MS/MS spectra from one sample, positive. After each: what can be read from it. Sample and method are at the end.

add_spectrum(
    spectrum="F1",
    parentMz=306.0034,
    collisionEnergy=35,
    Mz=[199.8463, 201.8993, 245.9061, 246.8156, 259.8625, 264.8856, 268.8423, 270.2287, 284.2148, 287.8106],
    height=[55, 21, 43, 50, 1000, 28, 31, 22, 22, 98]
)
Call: Reads as inorganic or metal-containing ion. (p = 0.65). It comes off at 105.9 min.

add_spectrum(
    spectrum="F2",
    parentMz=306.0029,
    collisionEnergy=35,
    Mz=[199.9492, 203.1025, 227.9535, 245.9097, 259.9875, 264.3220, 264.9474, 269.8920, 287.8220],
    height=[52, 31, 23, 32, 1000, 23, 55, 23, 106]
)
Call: Reads as inorganic or metal-containing ion. (p = 0.65). It comes off at 105.2 min.

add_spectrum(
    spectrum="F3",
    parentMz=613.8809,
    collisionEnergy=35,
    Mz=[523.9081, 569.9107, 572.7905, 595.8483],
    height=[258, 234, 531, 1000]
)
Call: Reads as inorganic or metal-containing ion. (p = 0.65) The spectrum may be mixed. It comes off at 106.3 min.

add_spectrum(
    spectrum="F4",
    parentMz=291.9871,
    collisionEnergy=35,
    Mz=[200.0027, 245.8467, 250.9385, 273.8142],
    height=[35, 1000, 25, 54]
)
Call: Reads as inorganic or metal-containing ion. (p = 0.65). It comes off at 105.3 min.

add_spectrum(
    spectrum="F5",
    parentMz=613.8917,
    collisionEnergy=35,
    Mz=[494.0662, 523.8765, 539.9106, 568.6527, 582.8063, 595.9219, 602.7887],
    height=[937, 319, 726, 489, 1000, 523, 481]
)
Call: Reads as inorganic or metal-containing ion. (p = 0.65). It comes off at 105.9 min.

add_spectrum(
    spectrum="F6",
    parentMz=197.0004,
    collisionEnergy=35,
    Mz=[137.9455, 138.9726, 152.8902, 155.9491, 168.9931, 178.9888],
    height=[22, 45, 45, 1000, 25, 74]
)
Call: Reads as inorganic or metal-containing ion. (p = 0.65). It comes off at 105.3 min.

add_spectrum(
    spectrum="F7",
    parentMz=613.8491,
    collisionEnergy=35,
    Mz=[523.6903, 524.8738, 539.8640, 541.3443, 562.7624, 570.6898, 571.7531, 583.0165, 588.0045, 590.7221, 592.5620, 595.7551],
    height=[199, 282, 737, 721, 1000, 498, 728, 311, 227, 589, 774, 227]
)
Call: Reads as inorganic or metal-containing ion. (p = 0.65). It comes off at 105.8 min.

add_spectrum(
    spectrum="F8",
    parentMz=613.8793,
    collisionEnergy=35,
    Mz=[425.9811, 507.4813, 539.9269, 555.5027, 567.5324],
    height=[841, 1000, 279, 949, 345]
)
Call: Reads as inorganic or metal-containing ion. (p = 0.65) The spectrum may be mixed. It comes off at 106.4 min.

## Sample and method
Listed for the study as a whole: Petroselinum crispum, blank sample
Acquired on: LTQ-FT (Thermo Fisher Scientific)
Sample metadata: organism: Petroselinum crispum; treatment: greenhouse grown; cultivar: Paramount
Title: LC-MS analysis of parsley
